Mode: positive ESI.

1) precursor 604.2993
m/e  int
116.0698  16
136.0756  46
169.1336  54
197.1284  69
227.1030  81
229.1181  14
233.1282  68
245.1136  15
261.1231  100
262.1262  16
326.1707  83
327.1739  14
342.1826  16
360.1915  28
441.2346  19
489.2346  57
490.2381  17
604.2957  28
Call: [M+H]+ of C29H41N5O9; probably beta-casochemotide-1, CC(C)C(NC(=O)C1CCCN1C(=O)C(N)Cc1ccc(O)cc1)C(=O)NC(CCC(=O)O)C(=O)N1CCCC1C(=O)O or a near isomer. Likely class: Polypeptides. Confidence 0.74. Elutes at 2.9 min.
Possible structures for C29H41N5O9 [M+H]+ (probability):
- 0.74 beta-casochemotide-1, CC(C)C(NC(=O)C1CCCN1C(=O)C(N)Cc1ccc(O)cc1)C(=O)NC(CCC(=O)O)C(=O)N1CCCC1C(=O)O
- 0.26 not listed
Fragment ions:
- 604.2957: precursor
- 489.2346: C24H33N4O7+
- 342.1826: C19H24N3O3+
- 261.1231: C14H17N2O3+
- 245.1136: C10H17N2O5+
- 233.1282: C13H17N2O2+
- 229.1181: C10H17N2O4+
- 227.1030: C10H15N2O4+
- 197.1284: C10H17N2O2+
- 169.1336: C9H17N2O+
- 136.0756: C8H10NO+
- 116.0698: C5H10NO2+

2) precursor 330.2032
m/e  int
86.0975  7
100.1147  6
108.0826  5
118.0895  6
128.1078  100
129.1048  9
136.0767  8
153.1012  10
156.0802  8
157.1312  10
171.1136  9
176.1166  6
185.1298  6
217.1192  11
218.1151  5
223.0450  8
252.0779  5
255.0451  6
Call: C15H28N3O5+; most likely C15H27N3O5 as [M+H]+. No structure assigned. A better scan would help confirm this. Confidence 0.72. Elutes at 2.9 min.
Fragment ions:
- 217.1192: C9H17N2O4+
- 185.1298: C9H17N2O2+
- 176.1166: C10H14N3+
- 171.1136: C8H15N2O2+
- 156.0802: C11H10N+
- 153.1012: C8H13N2O+
- 136.0767: C8H10NO+
- 128.1078: C7H14NO+
- 108.0826: C7H10N+
- 86.0975: C5H12N+

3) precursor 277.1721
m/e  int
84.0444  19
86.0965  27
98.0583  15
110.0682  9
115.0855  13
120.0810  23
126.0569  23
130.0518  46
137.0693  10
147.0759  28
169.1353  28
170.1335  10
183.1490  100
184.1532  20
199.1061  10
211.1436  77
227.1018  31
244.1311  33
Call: Low-mass fragments fit 115.0855 C5H11N2O+, 86.0965 C5H12N+. Possible markers: 86.0965 (leucine or isoleucine immonium). Elutes at 2.8 min.

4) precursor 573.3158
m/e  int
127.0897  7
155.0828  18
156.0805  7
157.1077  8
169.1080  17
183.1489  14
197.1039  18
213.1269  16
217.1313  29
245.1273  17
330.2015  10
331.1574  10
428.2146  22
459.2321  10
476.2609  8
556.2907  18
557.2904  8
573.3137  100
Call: C27H41N8O6+; most likely C27H40N8O6 as [M+H]+. No structure assigned. Likely class: Polypeptides. A better scan would help confirm this. Confidence 0.91. Elutes at 2.9 min.
Fragment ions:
- 573.3137: precursor
- 556.2907: C27H38N7O6+ loss of NH3
- 476.2609: C22H34N7O5+ loss of C5H7NO
- 459.2321: C22H31N6O5+
- 213.1269: C15H17O+
- 183.1489: C10H19N2O+
- 169.1080: C7H13N4O+
- 157.1077: C6H13N4O+
- 156.0805: C11H10N+
- 155.0828: C7H11N2O2+

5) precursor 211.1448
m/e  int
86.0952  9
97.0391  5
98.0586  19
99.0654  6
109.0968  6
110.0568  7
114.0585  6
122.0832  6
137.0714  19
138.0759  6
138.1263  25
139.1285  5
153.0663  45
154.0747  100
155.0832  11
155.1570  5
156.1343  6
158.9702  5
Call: Tentatively Cyclo(proline-leucine), CC(C)CC1NC(=O)C2CCCN2C1=O or a related isomer (C11H18N2O2, [M+H]+). Confidence 0.55. Elutes at 2.8 min.
Possible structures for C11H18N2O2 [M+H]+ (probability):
- 0.33 Cyclo(proline-leucine), CC(C)CC1NC(=O)C2CCCN2C1=O
- 0.67 not listed
Fragment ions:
- 155.0832: C7H11N2O2+ loss of C4H8
- 153.0663: C7H9N2O2+ loss of C4H10
- 138.1263: C9H16N+ loss of C2H3NO2
- 137.0714: C7H9N2O+ loss of C4H10O
- 98.0586: C5H8NO+
- 97.0391: C4H5N2O+
- 86.0952: C5H12N+

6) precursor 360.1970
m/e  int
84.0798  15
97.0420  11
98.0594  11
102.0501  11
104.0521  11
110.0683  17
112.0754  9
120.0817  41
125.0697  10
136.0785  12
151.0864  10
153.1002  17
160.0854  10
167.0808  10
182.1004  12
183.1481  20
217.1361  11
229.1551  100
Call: C16H30N3O4S+; most likely C16H29N3O4S as [M+H]+. No structure assigned. A better scan would help confirm this. Confidence 0.87. Elutes at 2.9 min.
Possible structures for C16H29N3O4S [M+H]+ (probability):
- 0.21 Met-Pro-Ile, CCC(C)C(NC(=O)C1CCCN1C(=O)C(N)CCSC)C(=O)O
- 0.17 Met-Pro-Leu, CSCCC(N)C(=O)N1CCCC1C(=O)NC(CC(C)C)C(=O)O
- 0.62 not listed
Fragment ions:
- 229.1551: C11H21N2O3+
- 183.1481: C10H19N2O+
- 182.1004: C10H16NS+
- 167.0808: C8H11N2O2+
- 160.0854: C9H10N3+
- 151.0864: C8H11N2O+
- 136.0785: C5H14NOS+
- 125.0697: C6H9N2O+
- 120.0817: C8H10N+
- 112.0754: C6H10NO+
- 104.0521: C4H10NS+
- 98.0594: C5H8NO+
- 84.0798: C5H10N+

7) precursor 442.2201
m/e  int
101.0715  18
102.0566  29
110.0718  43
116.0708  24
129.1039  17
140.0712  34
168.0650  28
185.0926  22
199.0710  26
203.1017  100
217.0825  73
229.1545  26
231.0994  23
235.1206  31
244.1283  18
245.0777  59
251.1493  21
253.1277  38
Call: Low-mass fragments fit 129.1039 C6H13N2O+, 116.0708 C5H10NO2+, 102.0566 C4H8NO2+, 101.0715 C4H9N2O+. Elutes at 2.8 min.

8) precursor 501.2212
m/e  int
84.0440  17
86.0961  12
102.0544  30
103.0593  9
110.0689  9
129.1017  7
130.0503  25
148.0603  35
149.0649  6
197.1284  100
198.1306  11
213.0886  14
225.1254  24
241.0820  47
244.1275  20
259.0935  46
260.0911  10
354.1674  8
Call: C21H33N4O10+; most likely C21H32N4O10 as [M+H]+. No structure assigned. Likely class: Polypeptides. Confidence 0.87. Elutes at 2.7 min.
Possible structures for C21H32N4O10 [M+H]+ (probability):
- 0.08 CC(C)CC(NC(=O)C1CCC(=O)N1)C(=O)NC(CCC(=O)O)C(=O)NC(CCC(=O)O)C(=O)O (in silico)
- 0.07 CCC(C)C(NC(=O)C1CCC(=O)N1)C(=O)NC(CCC(=O)O)C(=O)NC(CCC(=O)O)C(=O)O (in silico)
- 0.85 not listed
Fragment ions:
- 354.1674: C16H24N3O6+
- 260.0911: C14H14NO4+
- 244.1275: C10H18N3O4+
- 241.0820: C10H13N2O5+
- 197.1284: C10H17N2O2+
- 148.0603: C5H10NO4+
- 130.0503: C5H8NO3+
- 129.1017: C6H13N2O+
- 102.0544: C4H8NO2+
- 86.0961: C5H12N+
- 84.0440: C4H6NO+

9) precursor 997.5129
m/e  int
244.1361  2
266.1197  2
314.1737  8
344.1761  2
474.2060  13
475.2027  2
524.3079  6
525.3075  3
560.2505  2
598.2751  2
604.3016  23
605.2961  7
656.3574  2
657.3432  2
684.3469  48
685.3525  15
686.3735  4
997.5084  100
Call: Tentative composition C46H69N12O13+. Confidence 0.58. Elutes at 2.9 min.

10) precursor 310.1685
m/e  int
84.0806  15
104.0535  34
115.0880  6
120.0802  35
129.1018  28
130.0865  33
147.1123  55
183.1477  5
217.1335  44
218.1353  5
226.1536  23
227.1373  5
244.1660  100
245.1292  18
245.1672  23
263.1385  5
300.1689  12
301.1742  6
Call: Low-mass fragments fit 115.0880 C5H11N2O+, 84.0806 C5H10N+. Elutes at 2.9 min.

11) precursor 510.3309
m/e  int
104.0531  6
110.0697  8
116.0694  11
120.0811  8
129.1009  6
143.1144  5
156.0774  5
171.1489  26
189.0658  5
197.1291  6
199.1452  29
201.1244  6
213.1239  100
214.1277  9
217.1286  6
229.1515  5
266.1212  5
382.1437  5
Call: [M+H]+ of C25H43N5O6; probably CC(C)C(N)C(=O)NC(C(=O)NC(C(=O)N1CCCC1C(=O)N1CCCC1C(=O)O)C(C)C)C(C)C or a near isomer. Likely class: Polypeptides. A better scan would help confirm this. Confidence 0.73. Elutes at 2.8 min.
Possible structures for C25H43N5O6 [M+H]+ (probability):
- 0.73 CC(C)C(N)C(=O)NC(C(=O)NC(C(=O)N1CCCC1C(=O)N1CCCC1C(=O)O)C(C)C)C(C)C
- 0.27 not listed
Fragment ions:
- 217.1286: C8H17N4O3+
- 213.1239: C10H17N2O3+
- 201.1244: C9H17N2O3+
- 199.1452: C10H19N2O2+
- 197.1291: C10H17N2O2+
- 189.0658: C10H9N2O2+
- 171.1489: C9H19N2O+
- 156.0774: C6H10N3O2+
- 120.0811: C8H10N+
- 110.0697: C5H8N3+

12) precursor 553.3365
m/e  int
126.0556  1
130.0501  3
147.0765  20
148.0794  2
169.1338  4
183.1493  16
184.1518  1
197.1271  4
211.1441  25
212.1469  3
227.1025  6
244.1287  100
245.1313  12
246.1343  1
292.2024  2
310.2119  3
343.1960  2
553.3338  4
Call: Tentatively CC(C)CC(N)C(=O)N1CCCC1C(=O)NC(C(=O)N1CCCC1C(=O)NC(CCC(N)=O)C(=O)O)C(C)C or a related isomer (C26H44N6O7, [M+H]+). Confidence 0.54. Elutes at 2.8 min.
Possible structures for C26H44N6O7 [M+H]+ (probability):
- 0.54 CC(C)CC(N)C(=O)N1CCCC1C(=O)NC(C(=O)N1CCCC1C(=O)NC(CCC(N)=O)C(=O)O)C(C)C
- 0.07 CCC(C)C(N)C(=O)N1CCCC1C(=O)NC(C(=O)N1CCCC1C(=O)NC(CCC(N)=O)C(=O)O)C(C)C (in silico)
- 0.39 not listed
Fragment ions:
- 553.3338: precursor
- 244.1287: C10H18N3O4+
- 211.1441: C11H19N2O2+
- 183.1493: C10H19N2O+
- 147.0765: C5H11N2O3+

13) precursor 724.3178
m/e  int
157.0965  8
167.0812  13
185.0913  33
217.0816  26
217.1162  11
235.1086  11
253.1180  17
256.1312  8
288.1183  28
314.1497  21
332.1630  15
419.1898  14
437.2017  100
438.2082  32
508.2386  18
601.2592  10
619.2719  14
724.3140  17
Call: C31H46N7O13+; most likely C31H45N7O13 as [M+H]+. No structure assigned. Likely class: Polypeptides. Confidence 0.90. Elutes at 2.8 min.
Possible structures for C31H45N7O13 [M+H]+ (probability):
- 0.16 CC(NC(=O)C(CCC(=O)O)NC(=O)C(N)CO)C(=O)N1CCCC1C(=O)NC(CO)C(=O)NC(Cc1ccccc1)C(=O)NC(CO)C(=O)O (in silico)
- 0.04 CC(NC(=O)C(CO)NC(=O)C(N)CCC(=O)O)C(=O)N1CCCC1C(=O)NC(CO)C(=O)NC(Cc1ccccc1)C(=O)NC(CO)C(=O)O (in silico)
- 0.80 not listed
Fragment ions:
- 724.3140: precursor
- 619.2719: C28H39N6O10+
- 235.1086: C12H15N2O3+
- 185.0913: C8H13N2O3+
- 167.0812: C8H11N2O2+
- 157.0965: C7H13N2O2+

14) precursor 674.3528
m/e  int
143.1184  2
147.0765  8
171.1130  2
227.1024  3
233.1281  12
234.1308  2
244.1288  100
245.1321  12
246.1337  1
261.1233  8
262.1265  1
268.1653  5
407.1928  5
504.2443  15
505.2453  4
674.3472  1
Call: Tentatively CC(N)C(=O)NC(C(=O)N1CCCC1C(=O)NC(Cc1ccc(O)cc1)C(=O)N1CCCC1C(=O)NC(CCC(N)=O)C(=O)O)C(C)C or a related isomer (C32H47N7O9, [M+H]+). Confidence 0.51. Elutes at 2.8 min.
Possible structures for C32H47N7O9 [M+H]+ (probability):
- 0.51 CC(N)C(=O)NC(C(=O)N1CCCC1C(=O)NC(Cc1ccc(O)cc1)C(=O)N1CCCC1C(=O)NC(CCC(N)=O)C(=O)O)C(C)C
- 0.49 not listed
Fragment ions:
- 674.3472: precursor
- 268.1653: C13H22N3O3+
- 261.1233: C14H17N2O3+
- 233.1281: C13H17N2O2+
- 147.0765: C5H11N2O3+

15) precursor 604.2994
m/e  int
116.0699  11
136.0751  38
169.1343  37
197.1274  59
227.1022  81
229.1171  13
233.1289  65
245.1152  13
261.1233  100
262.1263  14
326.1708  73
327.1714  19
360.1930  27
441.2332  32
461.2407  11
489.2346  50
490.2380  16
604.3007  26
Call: [M+H]+ of C29H41N5O9; probably beta-casochemotide-1, CC(C)C(NC(=O)C1CCCN1C(=O)C(N)Cc1ccc(O)cc1)C(=O)NC(CCC(=O)O)C(=O)N1CCCC1C(=O)O or a near isomer. Likely class: Polypeptides. Confidence 0.74. Elutes at 2.9 min.
Possible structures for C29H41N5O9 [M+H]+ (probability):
- 0.74 beta-casochemotide-1, CC(C)C(NC(=O)C1CCCN1C(=O)C(N)Cc1ccc(O)cc1)C(=O)NC(CCC(=O)O)C(=O)N1CCCC1C(=O)O
- 0.26 not listed
Fragment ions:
- 604.3007: precursor
- 489.2346: C24H33N4O7+
- 261.1233: C14H17N2O3+
- 233.1289: C13H17N2O2+
- 229.1171: C10H17N2O4+
- 227.1022: C10H15N2O4+
- 197.1274: C10H17N2O2+
- 169.1343: C9H17N2O+
- 136.0751: C8H10NO+
- 116.0699: C5H10NO2+

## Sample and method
Instrument: maXis
Time: 1 h
Treatment: Cholic acid
Setting: bioreactor
Dataset: Bile Acid Bioreactor Samples
Repository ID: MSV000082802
